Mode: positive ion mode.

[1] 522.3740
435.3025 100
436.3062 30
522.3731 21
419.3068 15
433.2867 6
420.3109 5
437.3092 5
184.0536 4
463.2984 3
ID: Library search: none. Candidate ion formulas, none certain: C29H52N3O3S+ (73% of fragment height). It comes off at 324 s.

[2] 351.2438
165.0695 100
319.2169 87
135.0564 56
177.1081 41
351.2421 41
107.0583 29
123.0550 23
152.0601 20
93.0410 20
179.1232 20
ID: Ion formula probably C23H31N2O+. This scan alone may not settle the call. Some main peaks are unassigned, so the spectrum may be mixed. It comes off at 324 s.

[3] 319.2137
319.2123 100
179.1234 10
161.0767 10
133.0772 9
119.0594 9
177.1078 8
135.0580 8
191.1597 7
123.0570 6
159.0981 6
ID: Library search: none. No formula scored well. It comes off at 327 s.

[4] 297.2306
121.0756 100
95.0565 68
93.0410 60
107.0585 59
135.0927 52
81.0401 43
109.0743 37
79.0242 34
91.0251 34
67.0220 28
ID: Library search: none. No formula scored well. By mass alone: 121.0756 C7H9N2+. It comes off at 328 s.

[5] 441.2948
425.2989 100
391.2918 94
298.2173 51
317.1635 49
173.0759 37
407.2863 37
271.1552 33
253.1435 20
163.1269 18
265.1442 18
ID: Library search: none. Candidate ion formulas, none certain: C23H41N2O6+ (59% of fragment height). It comes off at 329 s.

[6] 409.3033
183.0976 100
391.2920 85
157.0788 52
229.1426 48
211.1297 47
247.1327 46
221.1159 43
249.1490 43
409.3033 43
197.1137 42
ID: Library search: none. No formula scored well. Precursor loses H2O to 391.2920. It comes off at 330 s.

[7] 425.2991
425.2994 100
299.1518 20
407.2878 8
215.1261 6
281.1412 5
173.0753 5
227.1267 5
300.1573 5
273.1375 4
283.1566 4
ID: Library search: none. No formula scored well. Precursor loses H2O to 407.2878. It comes off at 332 s.

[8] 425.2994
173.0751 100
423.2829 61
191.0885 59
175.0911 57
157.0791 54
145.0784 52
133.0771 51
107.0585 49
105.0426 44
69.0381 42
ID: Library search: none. No formula scored well. It comes off at 340 s.

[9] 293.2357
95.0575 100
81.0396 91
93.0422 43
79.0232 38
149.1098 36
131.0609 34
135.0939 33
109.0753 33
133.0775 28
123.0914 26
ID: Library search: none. No formula scored well. It comes off at 341 s.

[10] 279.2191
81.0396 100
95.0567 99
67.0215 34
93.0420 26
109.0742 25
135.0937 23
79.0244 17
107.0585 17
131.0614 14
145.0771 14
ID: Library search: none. No formula scored well. It comes off at 341 s.

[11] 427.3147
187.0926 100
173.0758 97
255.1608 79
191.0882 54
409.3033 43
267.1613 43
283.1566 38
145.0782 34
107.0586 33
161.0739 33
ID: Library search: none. No formula scored well. Precursor loses H2O to 409.3033. It comes off at 342 s.

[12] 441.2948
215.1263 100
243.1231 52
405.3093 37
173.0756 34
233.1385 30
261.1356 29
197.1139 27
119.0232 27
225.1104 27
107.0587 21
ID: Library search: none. No formula scored well. It comes off at 342 s.

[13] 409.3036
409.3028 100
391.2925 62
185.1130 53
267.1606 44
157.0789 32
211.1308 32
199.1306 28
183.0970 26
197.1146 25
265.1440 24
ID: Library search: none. No formula scored well. Precursor loses H2O to 391.2925. It comes off at 345 s.

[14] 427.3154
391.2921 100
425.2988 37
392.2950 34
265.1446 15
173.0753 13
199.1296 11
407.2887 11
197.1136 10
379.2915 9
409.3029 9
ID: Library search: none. No formula scored well. Precursor loses 2 H2O to 391.2921. It comes off at 346 s.

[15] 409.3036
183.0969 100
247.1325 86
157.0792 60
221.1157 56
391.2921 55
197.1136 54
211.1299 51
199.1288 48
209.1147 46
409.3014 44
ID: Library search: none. No formula scored well. Precursor loses H2O to 391.2921. It comes off at 347 s.

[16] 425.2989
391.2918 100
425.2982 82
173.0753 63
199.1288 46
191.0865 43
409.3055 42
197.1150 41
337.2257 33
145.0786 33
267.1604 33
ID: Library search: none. No formula scored well. It comes off at 347 s.

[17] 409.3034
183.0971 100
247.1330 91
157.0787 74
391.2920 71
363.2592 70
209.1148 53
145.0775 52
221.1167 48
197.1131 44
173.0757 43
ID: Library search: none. No formula scored well. Precursor loses H2O to 391.2920, C2H6O to 363.2592. It comes off at 348 s.

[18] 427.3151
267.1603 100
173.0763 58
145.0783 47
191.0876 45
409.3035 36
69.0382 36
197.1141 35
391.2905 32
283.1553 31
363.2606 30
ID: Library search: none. No formula scored well. Precursor loses H2O to 409.3035. It comes off at 350 s.

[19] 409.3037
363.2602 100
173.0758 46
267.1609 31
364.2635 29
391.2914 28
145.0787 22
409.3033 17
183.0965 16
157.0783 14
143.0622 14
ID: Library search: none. No formula scored well. Precursor loses H2O to 391.2914, C2H6O to 363.2602. It comes off at 350 s.

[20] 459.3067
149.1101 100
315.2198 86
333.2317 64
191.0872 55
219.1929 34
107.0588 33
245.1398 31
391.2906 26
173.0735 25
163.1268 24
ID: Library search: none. No formula scored well. It comes off at 359 s.

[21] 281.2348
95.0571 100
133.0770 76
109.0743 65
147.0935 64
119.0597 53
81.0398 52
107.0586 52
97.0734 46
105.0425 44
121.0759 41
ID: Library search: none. No formula scored well. By mass alone: 121.0759 C7H9N2+. It comes off at 361 s.

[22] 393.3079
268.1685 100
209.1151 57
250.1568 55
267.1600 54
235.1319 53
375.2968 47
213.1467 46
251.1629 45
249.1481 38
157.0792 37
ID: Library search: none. No formula scored well. Precursor loses H2O to 375.2968. It comes off at 368 s.

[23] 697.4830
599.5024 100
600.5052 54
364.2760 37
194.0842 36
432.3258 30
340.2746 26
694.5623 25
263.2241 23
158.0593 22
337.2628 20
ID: C39H70O8P+; most likely C39H69O8P as [M+H]+. No structure assigned. It comes off at 372 s.

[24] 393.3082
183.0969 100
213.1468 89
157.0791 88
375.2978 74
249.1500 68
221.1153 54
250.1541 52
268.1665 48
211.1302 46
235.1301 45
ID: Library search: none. No formula scored well. Precursor loses H2O to 375.2978. It comes off at 377 s.

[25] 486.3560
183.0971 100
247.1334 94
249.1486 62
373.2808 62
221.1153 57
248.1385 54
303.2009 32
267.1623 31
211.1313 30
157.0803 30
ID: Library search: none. No formula scored well. It comes off at 378 s.

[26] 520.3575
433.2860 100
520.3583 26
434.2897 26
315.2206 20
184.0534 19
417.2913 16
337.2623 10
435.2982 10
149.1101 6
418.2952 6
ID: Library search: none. Candidate ion formulas, none certain: C29H50N3O3S+ (72% of fragment height). It comes off at 380 s.

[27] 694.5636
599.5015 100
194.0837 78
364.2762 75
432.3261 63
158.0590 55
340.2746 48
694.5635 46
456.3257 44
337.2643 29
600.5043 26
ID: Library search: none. No formula scored well. It comes off at 380 s.

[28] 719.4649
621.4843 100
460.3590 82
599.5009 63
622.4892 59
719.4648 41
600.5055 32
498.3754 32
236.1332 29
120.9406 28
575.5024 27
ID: A weak lead: PA 36:4, C39H69O8P, [M+Na]+. It comes off at 381 s.

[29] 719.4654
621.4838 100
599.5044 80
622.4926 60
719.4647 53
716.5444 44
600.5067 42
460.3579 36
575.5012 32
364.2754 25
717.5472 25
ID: A weak lead: PA 36:4, C39H69O8P, [M+Na]+. It comes off at 389 s.

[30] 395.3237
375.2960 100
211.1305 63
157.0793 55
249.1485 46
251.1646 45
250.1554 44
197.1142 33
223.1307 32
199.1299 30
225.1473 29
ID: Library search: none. No formula scored well. It comes off at 392 s.

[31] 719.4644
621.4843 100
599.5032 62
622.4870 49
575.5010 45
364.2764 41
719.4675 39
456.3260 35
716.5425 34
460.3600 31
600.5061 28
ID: A weak lead: PA 36:4, C39H69O8P, [M+Na]+. It comes off at 393 s.

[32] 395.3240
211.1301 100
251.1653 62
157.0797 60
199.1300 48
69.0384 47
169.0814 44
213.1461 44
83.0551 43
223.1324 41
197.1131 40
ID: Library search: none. No formula scored well. It comes off at 395 s.

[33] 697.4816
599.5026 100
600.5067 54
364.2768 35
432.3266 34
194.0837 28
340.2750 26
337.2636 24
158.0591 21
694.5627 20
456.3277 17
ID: C39H70O8P+; most likely C39H69O8P as [M+H]+. No structure assigned. It comes off at 397 s.

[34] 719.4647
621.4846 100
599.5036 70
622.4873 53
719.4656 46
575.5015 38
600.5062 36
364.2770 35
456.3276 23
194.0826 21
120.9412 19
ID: Ion formula probably C39H69NaO8P+. (p = 0.51). It comes off at 397 s.
Peaks: 719.4656: C39H69NaO8P+ precursor; 621.4846: C39H66NaO4+ loss of H3PO4; 599.5036: C37H68NaO4+; 364.2770: C26H36O+•

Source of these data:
Species named by the depositors: Several mushrooms species
Instrument: impact HD
Material: mushroom fruiting body tissue
Setting: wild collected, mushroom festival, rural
Extract: methanol
Data set: Mount Pisgah Mushrooms 2019 Samples
MassIVE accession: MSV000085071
